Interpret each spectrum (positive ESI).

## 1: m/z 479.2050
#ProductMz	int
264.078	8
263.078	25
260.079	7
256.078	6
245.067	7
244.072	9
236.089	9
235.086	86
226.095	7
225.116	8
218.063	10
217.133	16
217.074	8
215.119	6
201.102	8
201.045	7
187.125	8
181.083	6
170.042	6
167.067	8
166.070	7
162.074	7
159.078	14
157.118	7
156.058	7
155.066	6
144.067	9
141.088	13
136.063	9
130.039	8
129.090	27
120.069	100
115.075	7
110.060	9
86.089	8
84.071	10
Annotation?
Small ions: 130.039 C7H4N3+, 110.060 C6H8NO+. Observed at 3.5 min.

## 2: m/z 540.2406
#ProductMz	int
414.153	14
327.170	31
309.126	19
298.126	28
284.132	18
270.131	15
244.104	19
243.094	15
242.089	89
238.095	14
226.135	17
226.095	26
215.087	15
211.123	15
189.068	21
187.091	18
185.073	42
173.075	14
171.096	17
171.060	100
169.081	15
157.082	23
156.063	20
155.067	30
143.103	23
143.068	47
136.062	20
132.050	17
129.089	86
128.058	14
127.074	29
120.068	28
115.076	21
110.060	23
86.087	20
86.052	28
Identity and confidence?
Small ions: 115.076 C6H11O2+, 110.060 C6H8NO+. Observed at 2.9 min.

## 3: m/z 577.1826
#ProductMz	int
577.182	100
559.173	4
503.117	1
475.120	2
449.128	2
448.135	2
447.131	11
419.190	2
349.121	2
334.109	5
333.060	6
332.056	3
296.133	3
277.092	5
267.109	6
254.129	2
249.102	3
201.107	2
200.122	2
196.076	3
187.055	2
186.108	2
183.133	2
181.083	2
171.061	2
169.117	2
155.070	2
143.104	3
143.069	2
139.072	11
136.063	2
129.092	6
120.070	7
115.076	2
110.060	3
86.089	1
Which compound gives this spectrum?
Neutral losses: H2O to 559.173. Small ions: 129.092 C7H13O2+, 115.076 C6H11O2+, 110.060 C6H8NO+. Observed at 3.2 min.

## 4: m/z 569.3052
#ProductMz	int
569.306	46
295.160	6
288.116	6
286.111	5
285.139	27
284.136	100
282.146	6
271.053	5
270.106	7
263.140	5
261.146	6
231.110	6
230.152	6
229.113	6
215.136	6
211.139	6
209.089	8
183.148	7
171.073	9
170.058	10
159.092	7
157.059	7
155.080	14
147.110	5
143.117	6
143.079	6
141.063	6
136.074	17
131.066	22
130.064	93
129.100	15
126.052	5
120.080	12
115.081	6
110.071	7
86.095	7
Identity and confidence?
Small ions: 159.092 C10H11N2+, 120.080 C8H10N+, 110.071 C5H8N3+, 86.095 C5H12N+. Observed at 3.4 min.

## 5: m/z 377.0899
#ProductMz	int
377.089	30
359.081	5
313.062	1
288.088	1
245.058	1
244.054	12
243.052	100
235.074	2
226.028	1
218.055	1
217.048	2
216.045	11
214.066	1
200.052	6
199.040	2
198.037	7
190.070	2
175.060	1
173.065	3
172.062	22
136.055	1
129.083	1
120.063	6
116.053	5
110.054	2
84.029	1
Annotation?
Unassigned. Observed at 2.8 min.

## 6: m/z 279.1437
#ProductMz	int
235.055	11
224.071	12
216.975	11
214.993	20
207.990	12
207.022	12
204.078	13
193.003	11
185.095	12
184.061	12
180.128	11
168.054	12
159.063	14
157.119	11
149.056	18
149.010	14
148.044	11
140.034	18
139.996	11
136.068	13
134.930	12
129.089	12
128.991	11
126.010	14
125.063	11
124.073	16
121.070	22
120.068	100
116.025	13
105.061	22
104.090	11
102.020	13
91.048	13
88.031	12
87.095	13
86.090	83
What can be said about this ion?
Small ions: 140.034 C6H6NO3+. Observed at 3.5 min.

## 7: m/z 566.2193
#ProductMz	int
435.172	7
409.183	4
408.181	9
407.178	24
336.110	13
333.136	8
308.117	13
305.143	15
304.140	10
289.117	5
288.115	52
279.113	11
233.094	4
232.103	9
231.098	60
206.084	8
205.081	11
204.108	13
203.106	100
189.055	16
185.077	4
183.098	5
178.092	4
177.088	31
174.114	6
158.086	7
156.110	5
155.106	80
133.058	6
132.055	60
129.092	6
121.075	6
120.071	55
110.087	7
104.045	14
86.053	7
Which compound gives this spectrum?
Small ions: 132.055 C7H6N3+, 129.092 C7H13O2+. Observed at 3.5 min.

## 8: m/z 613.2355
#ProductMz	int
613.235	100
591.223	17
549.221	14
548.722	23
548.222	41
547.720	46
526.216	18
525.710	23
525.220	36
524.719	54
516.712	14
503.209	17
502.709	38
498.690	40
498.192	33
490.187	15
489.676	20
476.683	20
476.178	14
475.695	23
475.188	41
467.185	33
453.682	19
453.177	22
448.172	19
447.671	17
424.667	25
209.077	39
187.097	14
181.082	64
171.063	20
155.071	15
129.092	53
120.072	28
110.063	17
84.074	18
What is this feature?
Neutral losses: CH2O2 + H2O to 549.221. Small ions: 155.071 C8H11O3+, 129.092 C7H13O2+. Observed at 3.7 min.

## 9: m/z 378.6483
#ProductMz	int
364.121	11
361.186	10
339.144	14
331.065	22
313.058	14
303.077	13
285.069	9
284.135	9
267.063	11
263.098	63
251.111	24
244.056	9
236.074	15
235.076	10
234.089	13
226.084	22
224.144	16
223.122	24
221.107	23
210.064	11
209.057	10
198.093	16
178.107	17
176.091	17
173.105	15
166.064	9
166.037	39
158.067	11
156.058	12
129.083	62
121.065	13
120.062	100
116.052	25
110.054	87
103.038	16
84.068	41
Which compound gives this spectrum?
Small ions: 103.038 C4H7O3+. Observed at 2.9 min.

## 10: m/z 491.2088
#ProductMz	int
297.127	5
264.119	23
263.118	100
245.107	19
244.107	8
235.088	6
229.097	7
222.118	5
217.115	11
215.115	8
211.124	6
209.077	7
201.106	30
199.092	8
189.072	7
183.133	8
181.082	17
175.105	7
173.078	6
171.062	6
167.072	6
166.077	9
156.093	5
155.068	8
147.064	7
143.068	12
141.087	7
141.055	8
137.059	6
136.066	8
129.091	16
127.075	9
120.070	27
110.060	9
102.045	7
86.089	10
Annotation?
Small ions: 141.055 C7H9O3+, 110.060 C6H8NO+. Observed at 3.1 min.

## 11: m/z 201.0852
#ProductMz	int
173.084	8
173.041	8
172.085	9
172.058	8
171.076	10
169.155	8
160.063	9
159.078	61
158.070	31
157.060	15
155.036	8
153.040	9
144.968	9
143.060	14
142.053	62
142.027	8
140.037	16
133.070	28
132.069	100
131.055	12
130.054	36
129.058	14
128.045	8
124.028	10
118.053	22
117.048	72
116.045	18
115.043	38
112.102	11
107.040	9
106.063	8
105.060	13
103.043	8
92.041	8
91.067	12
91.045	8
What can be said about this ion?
Small ions: 171.076 C7H11N2O3+, 157.060 C6H9N2O3+. Observed at 3.2 min.

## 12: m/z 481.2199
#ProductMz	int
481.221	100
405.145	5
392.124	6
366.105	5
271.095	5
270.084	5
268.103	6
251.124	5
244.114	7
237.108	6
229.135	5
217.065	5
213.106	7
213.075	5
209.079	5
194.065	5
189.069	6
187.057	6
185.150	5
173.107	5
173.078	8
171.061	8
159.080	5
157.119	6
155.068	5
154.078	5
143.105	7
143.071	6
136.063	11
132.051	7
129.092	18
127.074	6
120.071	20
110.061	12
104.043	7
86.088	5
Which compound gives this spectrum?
Small ions: 173.107 C11H13N2+, 143.071 C7H11O3+. Observed at 3.1 min.

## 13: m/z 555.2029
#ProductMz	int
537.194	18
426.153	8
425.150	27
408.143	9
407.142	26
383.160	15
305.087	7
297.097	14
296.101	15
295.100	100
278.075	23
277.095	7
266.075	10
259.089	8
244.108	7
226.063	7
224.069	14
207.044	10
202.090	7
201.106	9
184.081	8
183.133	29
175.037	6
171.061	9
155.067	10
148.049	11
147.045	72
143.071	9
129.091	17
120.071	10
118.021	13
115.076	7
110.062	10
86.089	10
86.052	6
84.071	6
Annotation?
Neutral losses: H2O to 537.194. Small ions: 115.076 C6H11O2+. Observed at 3.2 min.

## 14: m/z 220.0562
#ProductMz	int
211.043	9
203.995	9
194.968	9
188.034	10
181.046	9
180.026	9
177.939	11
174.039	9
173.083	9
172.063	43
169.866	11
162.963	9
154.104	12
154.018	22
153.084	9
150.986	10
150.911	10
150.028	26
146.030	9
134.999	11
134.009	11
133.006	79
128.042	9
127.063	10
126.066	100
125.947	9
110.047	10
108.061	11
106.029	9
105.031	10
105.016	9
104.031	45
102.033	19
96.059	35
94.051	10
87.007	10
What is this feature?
Small ions: 87.007 C3H3O3+. Observed at 3.0 min.

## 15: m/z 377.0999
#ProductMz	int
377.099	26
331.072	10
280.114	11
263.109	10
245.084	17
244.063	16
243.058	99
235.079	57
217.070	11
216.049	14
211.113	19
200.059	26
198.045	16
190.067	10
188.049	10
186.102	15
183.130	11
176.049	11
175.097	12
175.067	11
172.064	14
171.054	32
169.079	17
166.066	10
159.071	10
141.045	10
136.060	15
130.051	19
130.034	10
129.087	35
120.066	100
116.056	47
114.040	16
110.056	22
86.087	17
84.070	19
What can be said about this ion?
Small ions: 141.045 C9H5N2+, 120.066 C4H10NO3+. Observed at 2.8 min.

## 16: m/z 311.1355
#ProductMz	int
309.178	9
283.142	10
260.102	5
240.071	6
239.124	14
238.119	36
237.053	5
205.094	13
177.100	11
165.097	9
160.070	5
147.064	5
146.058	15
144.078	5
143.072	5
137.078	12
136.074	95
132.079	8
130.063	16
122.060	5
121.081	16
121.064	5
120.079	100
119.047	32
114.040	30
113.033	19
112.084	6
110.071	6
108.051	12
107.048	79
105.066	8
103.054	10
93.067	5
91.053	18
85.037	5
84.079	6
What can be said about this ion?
Small ions: 122.060 C7H8NO+, 103.054 C8H7+. Observed at 3.3 min.

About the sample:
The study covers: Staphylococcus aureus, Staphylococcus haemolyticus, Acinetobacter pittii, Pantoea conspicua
Mass spectrometer: maXis
Sample metadata: material: bacterial isolate extract; method: C18 reversed phase, positive mode, maXis Impact; extract: 50% methanol
Study: Metabolome vs Metagenome Project
